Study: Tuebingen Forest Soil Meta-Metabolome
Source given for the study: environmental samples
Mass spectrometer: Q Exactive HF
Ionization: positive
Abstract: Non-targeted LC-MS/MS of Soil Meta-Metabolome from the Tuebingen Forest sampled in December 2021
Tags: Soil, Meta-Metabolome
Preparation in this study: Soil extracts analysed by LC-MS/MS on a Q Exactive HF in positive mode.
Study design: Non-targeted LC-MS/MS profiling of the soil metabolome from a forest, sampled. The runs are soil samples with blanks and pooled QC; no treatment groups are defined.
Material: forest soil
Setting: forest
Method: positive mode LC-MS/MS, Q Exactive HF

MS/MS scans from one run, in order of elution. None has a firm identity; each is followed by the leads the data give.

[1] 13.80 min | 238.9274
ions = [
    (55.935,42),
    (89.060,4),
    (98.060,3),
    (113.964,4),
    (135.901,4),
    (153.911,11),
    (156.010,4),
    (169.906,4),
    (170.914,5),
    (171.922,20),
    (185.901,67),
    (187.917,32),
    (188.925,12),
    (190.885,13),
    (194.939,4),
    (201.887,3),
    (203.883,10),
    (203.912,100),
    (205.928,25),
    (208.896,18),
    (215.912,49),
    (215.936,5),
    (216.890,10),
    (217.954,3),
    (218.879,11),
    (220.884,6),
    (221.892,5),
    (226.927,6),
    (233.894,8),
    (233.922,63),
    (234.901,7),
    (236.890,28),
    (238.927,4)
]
Reads as inorganic or metal-containing ion. (p = 0.80)

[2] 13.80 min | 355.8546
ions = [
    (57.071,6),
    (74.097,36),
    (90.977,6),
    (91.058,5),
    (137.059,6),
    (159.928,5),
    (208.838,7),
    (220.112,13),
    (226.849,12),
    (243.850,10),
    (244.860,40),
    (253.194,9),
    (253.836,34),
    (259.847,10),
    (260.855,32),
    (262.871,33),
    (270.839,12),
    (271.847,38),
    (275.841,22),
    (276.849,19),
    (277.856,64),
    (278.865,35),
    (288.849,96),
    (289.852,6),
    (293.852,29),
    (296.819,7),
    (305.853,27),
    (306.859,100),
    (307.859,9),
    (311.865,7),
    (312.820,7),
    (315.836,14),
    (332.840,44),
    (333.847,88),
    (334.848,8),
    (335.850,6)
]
Reads as inorganic or metal-containing ion. (p = 0.80)

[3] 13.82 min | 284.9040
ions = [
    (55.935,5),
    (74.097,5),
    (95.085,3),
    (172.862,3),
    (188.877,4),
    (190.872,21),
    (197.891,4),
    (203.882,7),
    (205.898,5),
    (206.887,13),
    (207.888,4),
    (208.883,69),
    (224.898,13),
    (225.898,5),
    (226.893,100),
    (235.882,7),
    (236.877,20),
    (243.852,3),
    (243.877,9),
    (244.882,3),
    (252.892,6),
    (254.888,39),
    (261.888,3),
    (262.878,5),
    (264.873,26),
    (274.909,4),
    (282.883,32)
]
Reads as inorganic or metal-containing ion. (p = 0.80)

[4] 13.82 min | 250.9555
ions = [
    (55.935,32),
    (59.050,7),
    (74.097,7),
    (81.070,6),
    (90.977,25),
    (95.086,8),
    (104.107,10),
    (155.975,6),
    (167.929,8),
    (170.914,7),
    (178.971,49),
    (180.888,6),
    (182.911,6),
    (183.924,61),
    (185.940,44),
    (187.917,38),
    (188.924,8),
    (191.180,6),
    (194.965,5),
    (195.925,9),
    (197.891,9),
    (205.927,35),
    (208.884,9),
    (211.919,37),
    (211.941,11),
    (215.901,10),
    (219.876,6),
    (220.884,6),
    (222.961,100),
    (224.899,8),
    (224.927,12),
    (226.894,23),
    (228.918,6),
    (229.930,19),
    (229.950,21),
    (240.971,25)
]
Reads as inorganic or metal-containing ion. (p = 0.80)

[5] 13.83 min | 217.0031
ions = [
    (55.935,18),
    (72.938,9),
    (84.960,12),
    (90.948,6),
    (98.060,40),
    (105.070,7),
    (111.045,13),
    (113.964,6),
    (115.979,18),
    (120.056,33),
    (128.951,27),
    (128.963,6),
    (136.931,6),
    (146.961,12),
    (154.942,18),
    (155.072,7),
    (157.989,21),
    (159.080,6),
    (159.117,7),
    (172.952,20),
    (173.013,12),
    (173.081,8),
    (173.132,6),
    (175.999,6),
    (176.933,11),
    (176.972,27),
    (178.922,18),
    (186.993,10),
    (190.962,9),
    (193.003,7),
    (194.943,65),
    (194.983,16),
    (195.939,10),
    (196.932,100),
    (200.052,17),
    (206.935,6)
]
Mass differences fit CO2 to 173.013, C5H8O4 to 84.960.

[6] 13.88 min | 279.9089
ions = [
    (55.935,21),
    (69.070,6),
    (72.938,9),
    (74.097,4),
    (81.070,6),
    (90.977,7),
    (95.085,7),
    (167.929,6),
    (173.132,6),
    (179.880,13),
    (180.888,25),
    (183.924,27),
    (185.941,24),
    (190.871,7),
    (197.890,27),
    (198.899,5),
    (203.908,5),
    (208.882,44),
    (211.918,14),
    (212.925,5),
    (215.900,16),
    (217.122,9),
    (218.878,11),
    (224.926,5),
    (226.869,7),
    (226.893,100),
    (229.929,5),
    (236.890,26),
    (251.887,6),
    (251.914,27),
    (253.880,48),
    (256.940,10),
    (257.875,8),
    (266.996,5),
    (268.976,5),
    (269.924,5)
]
Reads as inorganic or metal-containing ion. (p = 0.80)

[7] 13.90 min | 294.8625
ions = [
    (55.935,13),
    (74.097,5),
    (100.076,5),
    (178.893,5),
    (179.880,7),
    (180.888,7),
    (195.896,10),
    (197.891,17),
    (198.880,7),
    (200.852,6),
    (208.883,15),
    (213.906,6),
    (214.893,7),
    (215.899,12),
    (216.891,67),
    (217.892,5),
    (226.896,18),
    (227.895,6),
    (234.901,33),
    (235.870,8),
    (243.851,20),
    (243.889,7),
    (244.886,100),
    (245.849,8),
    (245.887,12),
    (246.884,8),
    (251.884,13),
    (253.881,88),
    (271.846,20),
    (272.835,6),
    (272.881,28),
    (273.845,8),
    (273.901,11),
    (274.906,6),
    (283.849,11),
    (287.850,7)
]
Reads as inorganic or metal-containing ion. (p = 0.80)

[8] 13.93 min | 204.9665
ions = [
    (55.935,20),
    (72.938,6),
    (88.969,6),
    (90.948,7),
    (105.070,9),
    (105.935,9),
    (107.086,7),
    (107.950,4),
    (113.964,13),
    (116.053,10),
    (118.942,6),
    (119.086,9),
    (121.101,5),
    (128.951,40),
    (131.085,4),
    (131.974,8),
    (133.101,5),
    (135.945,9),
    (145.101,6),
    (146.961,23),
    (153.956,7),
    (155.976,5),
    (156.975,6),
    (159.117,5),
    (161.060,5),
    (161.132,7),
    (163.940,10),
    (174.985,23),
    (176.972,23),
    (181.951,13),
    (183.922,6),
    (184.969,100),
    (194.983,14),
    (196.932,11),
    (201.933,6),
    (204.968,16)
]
Reads as inorganic or metal-containing ion. (p = 0.80)

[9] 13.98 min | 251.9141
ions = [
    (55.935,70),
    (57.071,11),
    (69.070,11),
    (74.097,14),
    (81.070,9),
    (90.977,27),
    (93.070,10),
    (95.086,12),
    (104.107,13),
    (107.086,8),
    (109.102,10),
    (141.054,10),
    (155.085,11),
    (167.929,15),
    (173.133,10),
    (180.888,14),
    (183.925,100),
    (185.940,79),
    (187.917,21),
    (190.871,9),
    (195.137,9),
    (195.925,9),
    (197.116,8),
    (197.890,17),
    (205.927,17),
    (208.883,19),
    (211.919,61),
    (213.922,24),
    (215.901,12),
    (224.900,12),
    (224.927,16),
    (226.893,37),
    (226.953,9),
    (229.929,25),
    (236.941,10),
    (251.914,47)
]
Reads as inorganic or metal-containing ion. (p = 0.80)

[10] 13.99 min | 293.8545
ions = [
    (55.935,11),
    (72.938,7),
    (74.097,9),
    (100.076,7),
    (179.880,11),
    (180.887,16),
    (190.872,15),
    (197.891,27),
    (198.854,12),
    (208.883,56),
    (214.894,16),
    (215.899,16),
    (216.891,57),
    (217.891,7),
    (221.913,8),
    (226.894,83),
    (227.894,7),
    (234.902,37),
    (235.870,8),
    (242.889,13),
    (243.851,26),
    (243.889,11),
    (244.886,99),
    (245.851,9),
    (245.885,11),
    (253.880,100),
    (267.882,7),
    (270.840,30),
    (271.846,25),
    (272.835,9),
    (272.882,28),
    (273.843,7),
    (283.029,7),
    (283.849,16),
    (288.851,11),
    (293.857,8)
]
Reads as inorganic or metal-containing ion. (p = 0.80)

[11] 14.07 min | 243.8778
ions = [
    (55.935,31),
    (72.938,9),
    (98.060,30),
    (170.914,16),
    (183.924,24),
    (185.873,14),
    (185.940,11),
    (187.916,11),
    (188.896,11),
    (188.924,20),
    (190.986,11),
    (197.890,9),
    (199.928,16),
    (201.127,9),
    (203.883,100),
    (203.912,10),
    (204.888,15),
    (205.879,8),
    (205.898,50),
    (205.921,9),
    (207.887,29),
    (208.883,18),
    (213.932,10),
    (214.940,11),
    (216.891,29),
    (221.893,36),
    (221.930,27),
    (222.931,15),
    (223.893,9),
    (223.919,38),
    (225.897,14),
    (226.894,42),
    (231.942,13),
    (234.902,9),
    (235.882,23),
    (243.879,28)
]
Reads as inorganic or metal-containing ion. (p = 0.80)

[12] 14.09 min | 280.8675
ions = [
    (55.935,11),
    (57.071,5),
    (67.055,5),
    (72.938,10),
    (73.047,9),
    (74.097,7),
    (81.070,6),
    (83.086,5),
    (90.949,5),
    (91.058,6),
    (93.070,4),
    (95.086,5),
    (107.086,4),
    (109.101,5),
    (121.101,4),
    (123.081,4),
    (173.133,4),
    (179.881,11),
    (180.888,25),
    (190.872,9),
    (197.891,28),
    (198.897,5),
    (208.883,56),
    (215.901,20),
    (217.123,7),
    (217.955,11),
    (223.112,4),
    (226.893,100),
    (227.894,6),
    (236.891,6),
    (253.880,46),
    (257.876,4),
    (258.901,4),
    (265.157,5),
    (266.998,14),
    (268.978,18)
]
Not annotated.

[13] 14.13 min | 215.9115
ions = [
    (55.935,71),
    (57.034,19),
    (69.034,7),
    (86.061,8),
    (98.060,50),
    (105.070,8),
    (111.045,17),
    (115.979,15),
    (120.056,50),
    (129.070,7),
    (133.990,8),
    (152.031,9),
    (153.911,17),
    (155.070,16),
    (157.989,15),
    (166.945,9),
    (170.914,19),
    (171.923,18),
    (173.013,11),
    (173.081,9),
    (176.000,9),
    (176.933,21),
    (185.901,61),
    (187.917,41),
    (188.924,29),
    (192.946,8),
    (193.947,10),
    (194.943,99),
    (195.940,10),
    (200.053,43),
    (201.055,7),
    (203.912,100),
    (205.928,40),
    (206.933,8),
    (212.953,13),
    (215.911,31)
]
Reads as inorganic or metal-containing ion. (p = 0.80)

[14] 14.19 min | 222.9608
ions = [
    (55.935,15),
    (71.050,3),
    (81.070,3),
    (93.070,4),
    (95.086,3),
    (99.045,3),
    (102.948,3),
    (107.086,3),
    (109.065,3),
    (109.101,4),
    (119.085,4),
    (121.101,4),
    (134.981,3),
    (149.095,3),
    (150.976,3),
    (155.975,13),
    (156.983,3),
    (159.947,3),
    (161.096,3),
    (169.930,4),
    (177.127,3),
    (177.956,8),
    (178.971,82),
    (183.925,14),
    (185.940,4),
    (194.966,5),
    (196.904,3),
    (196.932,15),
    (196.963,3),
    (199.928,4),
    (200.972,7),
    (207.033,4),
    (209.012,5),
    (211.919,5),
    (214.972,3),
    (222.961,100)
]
Reads as inorganic or metal-containing ion. (p = 0.80)

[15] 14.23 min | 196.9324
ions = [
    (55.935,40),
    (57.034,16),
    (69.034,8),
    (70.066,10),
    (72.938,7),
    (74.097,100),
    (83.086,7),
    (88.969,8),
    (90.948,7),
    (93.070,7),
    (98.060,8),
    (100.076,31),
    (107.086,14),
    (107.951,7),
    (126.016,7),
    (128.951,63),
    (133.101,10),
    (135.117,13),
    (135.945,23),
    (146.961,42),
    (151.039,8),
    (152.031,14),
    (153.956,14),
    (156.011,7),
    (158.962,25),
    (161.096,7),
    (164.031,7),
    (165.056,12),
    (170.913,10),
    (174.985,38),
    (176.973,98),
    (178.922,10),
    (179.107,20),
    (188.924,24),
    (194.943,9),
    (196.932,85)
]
No confident match or formula.
